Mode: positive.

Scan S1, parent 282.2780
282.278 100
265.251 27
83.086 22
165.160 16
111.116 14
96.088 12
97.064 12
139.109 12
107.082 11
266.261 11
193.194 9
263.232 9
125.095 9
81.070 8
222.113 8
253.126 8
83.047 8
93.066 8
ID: Best ion formula, uncertain: C18H36NO+. RT 433 s.

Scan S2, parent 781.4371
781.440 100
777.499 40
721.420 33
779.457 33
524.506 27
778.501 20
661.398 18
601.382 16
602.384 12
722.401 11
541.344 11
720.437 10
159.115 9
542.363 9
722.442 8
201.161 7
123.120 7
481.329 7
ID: Unknown. RT 420 s.

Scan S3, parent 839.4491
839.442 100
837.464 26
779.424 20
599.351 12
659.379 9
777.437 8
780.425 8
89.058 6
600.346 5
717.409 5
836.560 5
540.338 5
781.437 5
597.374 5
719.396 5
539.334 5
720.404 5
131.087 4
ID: Precursor loses C2H4O2 to 779.424. RT 414 s.

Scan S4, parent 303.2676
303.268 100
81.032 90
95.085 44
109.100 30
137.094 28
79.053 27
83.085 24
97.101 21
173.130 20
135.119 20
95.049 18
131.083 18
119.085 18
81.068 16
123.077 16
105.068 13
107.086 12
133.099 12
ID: The ion is C21H35O+. This scan alone may not settle the call. RT 438 s.

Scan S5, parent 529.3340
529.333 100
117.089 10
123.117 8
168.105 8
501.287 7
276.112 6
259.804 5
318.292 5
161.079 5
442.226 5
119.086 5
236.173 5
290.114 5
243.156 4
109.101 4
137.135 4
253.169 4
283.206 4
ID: The ion is C26H50NaO9+. This scan alone may not settle the call. RT 414 s.

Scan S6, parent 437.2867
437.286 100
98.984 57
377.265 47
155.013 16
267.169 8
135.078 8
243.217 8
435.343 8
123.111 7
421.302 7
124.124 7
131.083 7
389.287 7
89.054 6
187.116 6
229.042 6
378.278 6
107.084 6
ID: Best ion formula, uncertain: C23H42NaO6+. RT 445 s.
Peak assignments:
  107.084 C8H11+
  135.078 C7H12NaO+
  377.265 C21H38NaO4+ (loss of C2H4O2)
  378.278 C23H38O4+•
  389.287 C21H41O6+ (loss of C2HNa)
  437.286 precursor

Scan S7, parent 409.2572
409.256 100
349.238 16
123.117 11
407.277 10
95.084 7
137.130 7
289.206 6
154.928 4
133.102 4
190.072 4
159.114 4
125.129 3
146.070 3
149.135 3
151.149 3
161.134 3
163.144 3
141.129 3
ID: Best ion formula, uncertain: C23H37O6+. RT 415 s.

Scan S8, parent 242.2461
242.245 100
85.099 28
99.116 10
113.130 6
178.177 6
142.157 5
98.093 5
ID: The ion is C15H32NO+. This scan alone may not settle the call. RT 450 s.

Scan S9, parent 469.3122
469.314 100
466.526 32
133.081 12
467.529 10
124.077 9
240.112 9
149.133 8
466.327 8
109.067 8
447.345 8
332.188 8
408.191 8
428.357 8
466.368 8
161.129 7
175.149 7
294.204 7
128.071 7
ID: Best ion formula, uncertain: C24H46NaO7+. This ion alone may not settle the call. RT 450 s.

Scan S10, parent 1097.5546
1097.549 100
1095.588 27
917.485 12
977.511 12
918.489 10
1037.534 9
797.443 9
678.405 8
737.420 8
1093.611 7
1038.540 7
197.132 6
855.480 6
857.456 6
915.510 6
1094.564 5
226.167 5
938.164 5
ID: Best ion formula, uncertain: C53H86NaO22+. This scan alone may not settle the call. RT 413 s.
Peak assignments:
  197.132 C15H17+
  797.443 C43H66NaO12+
  917.485 C47H74NaO16+ (loss of C6H12O6)
  918.489 C47H75NaO16+•
  1037.534 C53H81O20+ (loss of H5NaO2)
  1097.549 precursor

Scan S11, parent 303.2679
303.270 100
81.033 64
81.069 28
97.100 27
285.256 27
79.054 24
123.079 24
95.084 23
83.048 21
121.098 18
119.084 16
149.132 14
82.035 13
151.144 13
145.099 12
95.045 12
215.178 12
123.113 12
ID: The ion is C21H35O+. RT 440 s.

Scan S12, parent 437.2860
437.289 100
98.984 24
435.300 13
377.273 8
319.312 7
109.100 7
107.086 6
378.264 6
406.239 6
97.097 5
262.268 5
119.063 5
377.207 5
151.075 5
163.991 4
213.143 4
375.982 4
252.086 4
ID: The ion is C23H42NaO6+. This scan alone may not settle the call. RT 436 s.

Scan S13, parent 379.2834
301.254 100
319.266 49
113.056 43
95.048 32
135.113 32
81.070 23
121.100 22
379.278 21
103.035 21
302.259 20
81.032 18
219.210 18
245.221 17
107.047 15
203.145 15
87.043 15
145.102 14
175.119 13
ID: The ion is C23H39O4+. This scan alone may not settle the call. RT 428 s.

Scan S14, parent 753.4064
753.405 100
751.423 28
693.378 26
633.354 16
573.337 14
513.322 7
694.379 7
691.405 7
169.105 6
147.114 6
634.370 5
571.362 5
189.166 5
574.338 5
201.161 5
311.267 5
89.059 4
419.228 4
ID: Fragments with one fitting formula: 89.059 C4H9O2+. RT 413 s.

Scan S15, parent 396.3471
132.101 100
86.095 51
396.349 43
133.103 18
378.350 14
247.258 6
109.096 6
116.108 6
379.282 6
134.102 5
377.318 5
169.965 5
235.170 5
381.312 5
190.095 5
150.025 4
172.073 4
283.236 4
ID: Ion C24H46NO3+, likely [M+H]+ of C24H45NO3; structure open. This scan alone may not settle the call. RT 458 s.
Peak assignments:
  86.095 C5H12N+
  116.108 C6H14NO+
  132.101 C6H14NO2+
  396.349 precursor

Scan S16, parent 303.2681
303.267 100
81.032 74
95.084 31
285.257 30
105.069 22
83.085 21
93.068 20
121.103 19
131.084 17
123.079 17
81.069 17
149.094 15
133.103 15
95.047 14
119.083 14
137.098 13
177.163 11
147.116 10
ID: The ion is C21H35O+. This scan alone may not settle the call. RT 439 s.

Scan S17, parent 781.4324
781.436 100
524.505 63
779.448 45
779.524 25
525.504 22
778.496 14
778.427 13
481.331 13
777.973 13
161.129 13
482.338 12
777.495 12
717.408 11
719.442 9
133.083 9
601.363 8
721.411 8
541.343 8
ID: Best ion formula, uncertain: C39H66NaO14+. This scan alone may not settle the call. RT 418 s.

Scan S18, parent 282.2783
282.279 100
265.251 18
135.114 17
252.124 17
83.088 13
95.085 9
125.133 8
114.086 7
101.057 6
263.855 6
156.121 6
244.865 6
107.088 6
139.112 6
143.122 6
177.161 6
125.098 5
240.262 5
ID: The ion is C18H36NO+. RT 432 s.

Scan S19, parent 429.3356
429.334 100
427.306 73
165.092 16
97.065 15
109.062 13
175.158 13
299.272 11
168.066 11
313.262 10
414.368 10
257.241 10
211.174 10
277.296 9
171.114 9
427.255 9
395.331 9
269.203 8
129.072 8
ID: Best ion formula, uncertain: C28H45O3+. RT 443 s.

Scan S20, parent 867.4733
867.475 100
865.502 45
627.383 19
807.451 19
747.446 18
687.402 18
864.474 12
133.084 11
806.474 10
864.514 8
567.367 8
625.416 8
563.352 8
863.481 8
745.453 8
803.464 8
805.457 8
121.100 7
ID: Precursor loses C2H4O2 to 807.451. RT 419 s.

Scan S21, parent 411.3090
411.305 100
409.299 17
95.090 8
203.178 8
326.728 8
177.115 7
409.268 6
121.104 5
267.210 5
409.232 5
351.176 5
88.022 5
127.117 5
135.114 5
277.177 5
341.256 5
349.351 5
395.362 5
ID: Best ion formula, uncertain: C22H44NaO5+. This ion alone may not settle the call. RT 456 s.

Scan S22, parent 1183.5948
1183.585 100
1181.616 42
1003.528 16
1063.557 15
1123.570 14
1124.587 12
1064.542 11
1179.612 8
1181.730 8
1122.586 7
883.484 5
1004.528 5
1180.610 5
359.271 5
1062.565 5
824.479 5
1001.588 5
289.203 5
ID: Precursor loses C2H4O2 to 1123.570, C6H12O6 to 1003.528. RT 415 s.

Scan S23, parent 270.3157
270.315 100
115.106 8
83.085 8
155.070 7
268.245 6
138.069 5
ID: Best ion formula, uncertain: C18H40N+. RT 427 s.

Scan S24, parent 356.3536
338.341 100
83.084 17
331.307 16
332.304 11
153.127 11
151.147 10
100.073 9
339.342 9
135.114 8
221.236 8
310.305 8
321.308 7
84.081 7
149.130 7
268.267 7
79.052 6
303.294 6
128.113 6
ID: Best ion formula, uncertain: C22H46NO2+. RT 426 s.
Peak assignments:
  84.081 C5H10N+
  151.147 C11H19+
  153.127 C10H17O+
  338.341 C22H44NO+ (loss of H2O)

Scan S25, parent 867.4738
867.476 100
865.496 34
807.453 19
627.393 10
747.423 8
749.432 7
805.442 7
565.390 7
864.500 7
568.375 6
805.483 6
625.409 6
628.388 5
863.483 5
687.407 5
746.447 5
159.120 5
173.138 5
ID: Precursor loses C2H4O2 to 807.453, C6H12O6 to 687.407. RT 420 s.

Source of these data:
Source: Homo sapiens
Instrument: maXis
Study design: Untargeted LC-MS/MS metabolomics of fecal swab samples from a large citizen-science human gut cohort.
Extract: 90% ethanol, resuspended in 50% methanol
Clinical group: unhealthy (not otherwise specified)
Material: feces
Dataset: AmericanGut3K dataset
Repository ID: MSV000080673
